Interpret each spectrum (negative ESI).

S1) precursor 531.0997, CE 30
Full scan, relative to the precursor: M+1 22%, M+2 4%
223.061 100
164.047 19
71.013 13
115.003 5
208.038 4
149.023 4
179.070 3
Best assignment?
Tentative formulas, best first: C21H23O16- 0.71. If right, neutral C21H24O16, [M-H]-. If C21H23O16-: peaks explained: 223.061 C11H11O5-, 115.003 C4H3O4-, 71.013 C3H3O2-. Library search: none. tR 6.3 min.

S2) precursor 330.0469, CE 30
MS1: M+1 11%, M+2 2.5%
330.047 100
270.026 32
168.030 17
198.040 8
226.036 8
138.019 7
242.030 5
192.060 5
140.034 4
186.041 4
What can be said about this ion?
By mass alone: 140.034 C6H6NO3-. Tentative formulas, best first: C13H16NO5S2- 0.13. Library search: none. tR 6.3 min.

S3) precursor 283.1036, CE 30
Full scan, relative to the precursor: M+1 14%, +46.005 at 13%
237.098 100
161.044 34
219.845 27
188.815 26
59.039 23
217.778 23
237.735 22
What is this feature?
Tentative composition C10H19O9-. (p = 0.51). tR 6.3 min.
Peaks: 161.044: C6H9O5- (loss of C4H10O4); 237.098: C9H17O7- (loss of CH2O2)

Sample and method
Organism or sample type: Arabidopsis thaliana
MS platform: Thermo Q Exactive HF hybrid Orbitrap
This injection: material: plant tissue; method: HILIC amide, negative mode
Data set: Arabidopsis Nit1 knockout metabolomics
